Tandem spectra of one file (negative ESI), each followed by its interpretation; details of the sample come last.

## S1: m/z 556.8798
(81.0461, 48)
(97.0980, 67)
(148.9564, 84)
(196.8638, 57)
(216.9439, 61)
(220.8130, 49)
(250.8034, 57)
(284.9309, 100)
Reads as inorganic or metal-containing ion. Observed at 79 s. Energy setting: 35.

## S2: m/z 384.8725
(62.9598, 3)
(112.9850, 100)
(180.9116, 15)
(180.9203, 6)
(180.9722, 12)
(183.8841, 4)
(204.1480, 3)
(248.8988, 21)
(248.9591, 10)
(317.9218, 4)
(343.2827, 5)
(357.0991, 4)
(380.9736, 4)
Reads as inorganic or metal-containing ion. The spectrum may be mixed. Observed at 80 s. Energy setting: 35.

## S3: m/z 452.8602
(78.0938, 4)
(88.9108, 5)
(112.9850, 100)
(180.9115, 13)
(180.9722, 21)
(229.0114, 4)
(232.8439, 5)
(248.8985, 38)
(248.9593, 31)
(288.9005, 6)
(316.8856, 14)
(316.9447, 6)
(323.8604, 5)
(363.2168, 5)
Reads as inorganic or metal-containing ion. The spectrum may be mixed. Observed at 80 s. Energy setting: 35.

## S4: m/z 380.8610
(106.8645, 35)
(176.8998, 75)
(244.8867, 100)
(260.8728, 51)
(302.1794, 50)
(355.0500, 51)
Reads as inorganic or metal-containing ion. This scan alone may not settle the call. The spectrum may be mixed. Observed at 82 s. Energy setting: 35.

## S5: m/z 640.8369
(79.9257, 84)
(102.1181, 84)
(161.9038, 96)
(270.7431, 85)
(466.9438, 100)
Reads as inorganic or metal-containing ion. The spectrum may be mixed. Observed at 84 s. Energy setting: 35.

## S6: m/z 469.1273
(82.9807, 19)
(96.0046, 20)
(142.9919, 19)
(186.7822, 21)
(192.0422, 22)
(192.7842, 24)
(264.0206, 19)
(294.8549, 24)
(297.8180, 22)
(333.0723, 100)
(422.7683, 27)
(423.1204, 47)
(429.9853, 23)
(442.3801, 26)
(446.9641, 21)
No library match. Tentative formulas, best first: C20H25N2O9S- 0.17. Losses from the precursor: CH2O2 to 423.1204. Observed at 84 s. Energy setting: 35.

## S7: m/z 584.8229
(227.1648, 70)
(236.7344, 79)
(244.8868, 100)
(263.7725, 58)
Reads as inorganic or metal-containing ion. Observed at 85 s. Energy setting: 35.

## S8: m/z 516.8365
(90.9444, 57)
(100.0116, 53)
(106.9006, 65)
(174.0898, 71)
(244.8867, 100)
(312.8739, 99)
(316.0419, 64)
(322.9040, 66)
Reads as inorganic or metal-containing ion. The spectrum may be mixed. Observed at 85 s. Energy setting: 35.

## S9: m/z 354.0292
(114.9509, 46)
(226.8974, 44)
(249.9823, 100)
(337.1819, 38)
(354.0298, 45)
Reads as inorganic or metal-containing ion. Observed at 86 s. Energy setting: 35.

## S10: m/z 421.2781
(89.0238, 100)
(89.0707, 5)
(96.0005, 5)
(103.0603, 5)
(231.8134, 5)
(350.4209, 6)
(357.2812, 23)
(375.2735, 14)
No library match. No formula scored well. The spectrum may be mixed. Observed at 86 s. Energy setting: 35.

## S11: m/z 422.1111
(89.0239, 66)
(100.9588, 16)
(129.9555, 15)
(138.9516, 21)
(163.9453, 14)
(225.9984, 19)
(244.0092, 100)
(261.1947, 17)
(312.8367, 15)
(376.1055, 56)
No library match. Tentative formulas, best first: C16H26NO8P2- 0.08. Losses from the precursor: CH2O2 to 376.1055. The spectrum may be mixed. Observed at 88 s. Energy setting: 35.

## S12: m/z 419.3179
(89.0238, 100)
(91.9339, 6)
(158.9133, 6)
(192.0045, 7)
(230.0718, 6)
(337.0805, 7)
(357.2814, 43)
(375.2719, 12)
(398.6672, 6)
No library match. Tentative formulas, best first: C26H43O4- 0.54. If right, neutral C26H44O4, [M-H]-. Under C26H43O4-: assigned ions: 357.2814 C24H37O2-, 89.0238 C3H5O3-. Observed at 88 s. Energy setting: 35.

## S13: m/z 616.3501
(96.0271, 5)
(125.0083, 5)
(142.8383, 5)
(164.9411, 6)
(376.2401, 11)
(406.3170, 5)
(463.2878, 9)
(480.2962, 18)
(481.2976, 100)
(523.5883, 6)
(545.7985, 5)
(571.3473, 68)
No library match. Tentative formulas, best first: C34H50NO9- 0.31. Observed at 88 s. Energy setting: 35.

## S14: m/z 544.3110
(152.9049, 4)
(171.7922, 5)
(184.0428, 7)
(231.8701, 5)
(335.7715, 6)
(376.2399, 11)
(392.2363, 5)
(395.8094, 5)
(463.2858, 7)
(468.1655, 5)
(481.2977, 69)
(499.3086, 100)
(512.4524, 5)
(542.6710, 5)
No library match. Tentative formulas, best first: C27H46NO10- 0.52. Observed at 88 s. Energy setting: 35.

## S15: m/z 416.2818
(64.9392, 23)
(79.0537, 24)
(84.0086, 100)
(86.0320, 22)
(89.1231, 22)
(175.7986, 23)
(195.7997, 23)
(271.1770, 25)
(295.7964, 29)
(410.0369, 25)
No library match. Tentative formulas, best first: C25H38NO4- 0.14. Observed at 88 s. Energy setting: 35.

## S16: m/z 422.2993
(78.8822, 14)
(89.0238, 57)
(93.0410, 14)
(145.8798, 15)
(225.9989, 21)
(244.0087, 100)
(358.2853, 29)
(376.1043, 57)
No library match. No formula scored well. The spectrum may be mixed. Observed at 89 s. Energy setting: 35.

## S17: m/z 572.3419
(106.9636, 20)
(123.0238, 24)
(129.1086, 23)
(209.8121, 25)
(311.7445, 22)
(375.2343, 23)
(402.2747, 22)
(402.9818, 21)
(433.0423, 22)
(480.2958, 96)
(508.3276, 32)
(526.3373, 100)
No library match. No formula scored well. Losses from the precursor: CH2O2 to 526.3373, CH2O2 + H2O to 508.3276. Observed at 89 s. Energy setting: 35.

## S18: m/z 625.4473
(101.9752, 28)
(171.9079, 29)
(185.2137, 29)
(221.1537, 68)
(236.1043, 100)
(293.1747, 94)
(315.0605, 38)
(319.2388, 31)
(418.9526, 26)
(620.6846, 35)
Ion formula probably C36H63O8-. The selected precursor is its M+2 isotope peak. Observed at 91 s. Energy setting: 35.

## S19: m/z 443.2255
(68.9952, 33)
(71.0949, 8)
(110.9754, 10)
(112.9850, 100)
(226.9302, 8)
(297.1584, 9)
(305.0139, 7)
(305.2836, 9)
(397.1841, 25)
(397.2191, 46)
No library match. No formula scored well. Losses from the precursor: CH2O2 to 397.2191, C2H6O to 397.1841. Observed at 98 s. Energy setting: 35.

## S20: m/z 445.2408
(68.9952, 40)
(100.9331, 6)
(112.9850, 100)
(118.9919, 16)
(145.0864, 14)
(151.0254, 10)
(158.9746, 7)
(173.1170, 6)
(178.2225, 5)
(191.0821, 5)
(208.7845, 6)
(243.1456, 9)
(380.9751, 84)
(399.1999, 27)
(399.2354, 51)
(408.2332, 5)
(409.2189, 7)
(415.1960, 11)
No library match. No formula scored well. Losses from the precursor: CH2O2 to 399.2354. The spectrum may be mixed. Observed at 100 s. Energy setting: 35.

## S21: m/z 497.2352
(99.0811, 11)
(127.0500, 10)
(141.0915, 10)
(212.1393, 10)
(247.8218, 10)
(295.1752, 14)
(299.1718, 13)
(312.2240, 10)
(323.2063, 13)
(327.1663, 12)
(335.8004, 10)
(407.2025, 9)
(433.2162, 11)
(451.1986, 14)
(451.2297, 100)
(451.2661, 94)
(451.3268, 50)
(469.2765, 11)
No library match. No formula scored well. Losses from the precursor: CH2O2 to 451.2297. The spectrum may be mixed. Observed at 101 s. Energy setting: 35.

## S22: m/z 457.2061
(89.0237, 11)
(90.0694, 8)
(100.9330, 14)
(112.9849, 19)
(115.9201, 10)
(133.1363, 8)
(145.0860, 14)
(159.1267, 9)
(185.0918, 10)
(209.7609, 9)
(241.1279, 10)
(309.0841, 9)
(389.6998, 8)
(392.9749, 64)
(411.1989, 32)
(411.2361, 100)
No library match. No formula scored well. Losses from the precursor: CH2O2 to 411.1989. Observed at 102 s. Energy setting: 35.

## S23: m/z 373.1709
(115.0394, 6) = C5H7O3-
(127.0504, 14) = C5H7N2O2-
(139.0501, 4) = C6H7N2O2-
(140.0706, 4) = C7H10NO2-
(151.0868, 18) = C8H11N2O-
(169.0976, 5) = C8H13N2O2-
(196.1077, 6) = C9H14N3O2-
(223.1081, 11) = C11H15N2O3-
(279.1450, 15)
(283.1396, 6) = C12H19N4O4-
(283.1761, 6) = C13H23N4O3-
(295.1393, 6) = C13H19N4O4-
(297.1552, 93) = C13H21N4O4-
(309.1550, 24) = C14H21N4O4-
(309.1897, 5)
(327.1658, 100) = C14H23N4O5-
(327.2018, 32)
(355.2281, 4)
Ion formula probably C15H25N4O7-. Observed at 102 s. Energy setting: 35.

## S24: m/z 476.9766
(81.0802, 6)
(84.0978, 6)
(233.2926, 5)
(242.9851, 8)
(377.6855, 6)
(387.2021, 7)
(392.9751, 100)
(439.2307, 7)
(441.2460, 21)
Reads as inorganic or metal-containing ion. Observed at 102 s. Energy setting: 35.

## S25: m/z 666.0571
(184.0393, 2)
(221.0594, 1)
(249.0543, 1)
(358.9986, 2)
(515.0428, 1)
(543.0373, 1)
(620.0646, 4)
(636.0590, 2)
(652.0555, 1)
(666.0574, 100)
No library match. Tentative formulas, best first: C19H25NO23P- 0.09. Observed at 103 s. Energy setting: 35.

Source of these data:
Organism or sample type: Homo sapiens
Instrument: Obitrap ID-X Tribrid
Material: tibial bone
Clinical group: deceased body donor
Time: 2-10 days (fresh, pre-placement)
Decomposition stage: Fresh
Method: HILIC, negative ESI, metabolomics
Dataset: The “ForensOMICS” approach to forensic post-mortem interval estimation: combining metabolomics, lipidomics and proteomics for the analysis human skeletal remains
